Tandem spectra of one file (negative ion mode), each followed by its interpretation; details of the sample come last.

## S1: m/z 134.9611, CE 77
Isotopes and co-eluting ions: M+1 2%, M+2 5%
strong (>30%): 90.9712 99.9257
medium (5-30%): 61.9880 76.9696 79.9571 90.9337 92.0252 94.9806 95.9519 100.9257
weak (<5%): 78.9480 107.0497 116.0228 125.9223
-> Likely inorganic or metal-containing ion. Confidence 0.80. Eluted at 20.0 min.

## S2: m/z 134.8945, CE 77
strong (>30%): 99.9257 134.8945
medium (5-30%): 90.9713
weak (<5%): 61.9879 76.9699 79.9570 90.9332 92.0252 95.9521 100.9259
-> Likely inorganic or metal-containing ion. Confidence 0.80. The spectrum may be mixed. Eluted at 20.1 min.

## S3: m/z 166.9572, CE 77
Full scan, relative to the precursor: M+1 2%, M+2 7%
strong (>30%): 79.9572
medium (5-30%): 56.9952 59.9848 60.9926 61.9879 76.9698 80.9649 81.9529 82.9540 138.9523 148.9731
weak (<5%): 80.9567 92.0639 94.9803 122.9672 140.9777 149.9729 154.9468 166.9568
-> Likely inorganic or metal-containing ion. Confidence 0.80. Eluted at 20.1 min.

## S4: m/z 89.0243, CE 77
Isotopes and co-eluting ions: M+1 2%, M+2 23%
strong (>30%): 89.0243 [precursor]
medium (5-30%): 59.0133 [C2H3O2-] 60.9927 [CHO3-] 71.0135 [C3H3O2-] 82.9908
-> [M-H]- of C3H6O3; a weak lead is Glyceraldehyde, O=CC(O)CO or something close to it. Confidence 0.53. Eluted at 20.1 min.
Chance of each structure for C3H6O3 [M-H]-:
- Glyceraldehyde, O=CC(O)CO 43%
- 2-hydroperoxy-3-methyloxirane, CC1OC1OO 6%
- 2-hydroperoxypropanal, CC(C=O)OO 6%
- none of these 45%

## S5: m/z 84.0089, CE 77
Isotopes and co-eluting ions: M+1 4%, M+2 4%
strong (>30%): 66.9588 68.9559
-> Best ion formula, uncertain: C3H2NO2-. Eluted at 20.2 min.

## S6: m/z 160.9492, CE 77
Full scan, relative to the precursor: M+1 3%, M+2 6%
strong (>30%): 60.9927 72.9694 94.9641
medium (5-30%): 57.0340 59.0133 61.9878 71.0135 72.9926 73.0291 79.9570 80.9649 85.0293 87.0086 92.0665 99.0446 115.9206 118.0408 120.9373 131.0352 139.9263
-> Formula: undetermined. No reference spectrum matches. Eluted at 20.2 min.

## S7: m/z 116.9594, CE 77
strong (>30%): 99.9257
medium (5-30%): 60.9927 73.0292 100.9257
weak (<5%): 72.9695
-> Likely inorganic or metal-containing ion. Confidence 0.80. The spectrum may be mixed. Eluted at 20.6 min.

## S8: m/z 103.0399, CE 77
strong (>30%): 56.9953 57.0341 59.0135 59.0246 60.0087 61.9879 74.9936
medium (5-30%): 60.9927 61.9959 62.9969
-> Composition C4H7O3-; not identified further. Much of the strong signal is not assigned to this ion. The spectrum may be mixed. Eluted at 20.7 min.

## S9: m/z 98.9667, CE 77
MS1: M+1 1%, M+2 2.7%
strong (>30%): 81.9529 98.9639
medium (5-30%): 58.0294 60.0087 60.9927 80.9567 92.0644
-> Mass differences fit H2O to 80.9567. Formula: undetermined. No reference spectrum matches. Eluted at 20.7 min.

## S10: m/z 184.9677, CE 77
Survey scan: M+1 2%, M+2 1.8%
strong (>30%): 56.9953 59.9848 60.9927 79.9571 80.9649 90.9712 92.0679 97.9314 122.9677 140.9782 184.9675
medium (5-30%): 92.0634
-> Likely inorganic or metal-containing ion. Confidence 0.80. Eluted at 20.7 min.

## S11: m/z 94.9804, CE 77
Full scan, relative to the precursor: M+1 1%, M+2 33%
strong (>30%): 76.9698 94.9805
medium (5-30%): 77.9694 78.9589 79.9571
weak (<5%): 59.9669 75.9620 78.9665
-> Likely inorganic or metal-containing ion. Confidence 0.80. Eluted at 20.7 min.

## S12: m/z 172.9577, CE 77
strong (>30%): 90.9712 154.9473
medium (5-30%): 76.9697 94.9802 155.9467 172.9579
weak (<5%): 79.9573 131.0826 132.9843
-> Likely inorganic or metal-containing ion. Confidence 0.80. Eluted at 20.7 min.

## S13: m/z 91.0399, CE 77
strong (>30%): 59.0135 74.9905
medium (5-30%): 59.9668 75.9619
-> Ion C3H7O3-, likely [M-H]- of C3H8O3; structure open. The spectrum may be mixed. Eluted at 20.7 min.

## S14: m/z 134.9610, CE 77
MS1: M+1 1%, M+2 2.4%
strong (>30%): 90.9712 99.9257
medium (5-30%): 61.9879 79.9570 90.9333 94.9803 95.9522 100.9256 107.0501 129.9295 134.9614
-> Likely inorganic or metal-containing ion. Confidence 0.80. Eluted at 20.8 min.

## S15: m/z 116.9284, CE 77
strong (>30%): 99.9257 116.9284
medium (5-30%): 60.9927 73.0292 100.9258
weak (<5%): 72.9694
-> Likely inorganic or metal-containing ion. This scan alone may not settle the call. Confidence 0.78. Eluted at 20.8 min.

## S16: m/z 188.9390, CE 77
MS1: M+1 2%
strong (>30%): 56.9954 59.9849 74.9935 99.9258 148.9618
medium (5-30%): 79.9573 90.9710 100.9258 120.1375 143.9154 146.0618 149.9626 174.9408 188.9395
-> Likely inorganic or metal-containing ion. Confidence 0.80. Eluted at 20.8 min.

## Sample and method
Species named by the depositors: Mus musculus
MS platform: Thermo Q Exactive Orbitrap
Sample: material: Feces; chromatography: HILIC; Merck SeQuant ZIC-pHILIC (150 x 2.1mm,5um)
Data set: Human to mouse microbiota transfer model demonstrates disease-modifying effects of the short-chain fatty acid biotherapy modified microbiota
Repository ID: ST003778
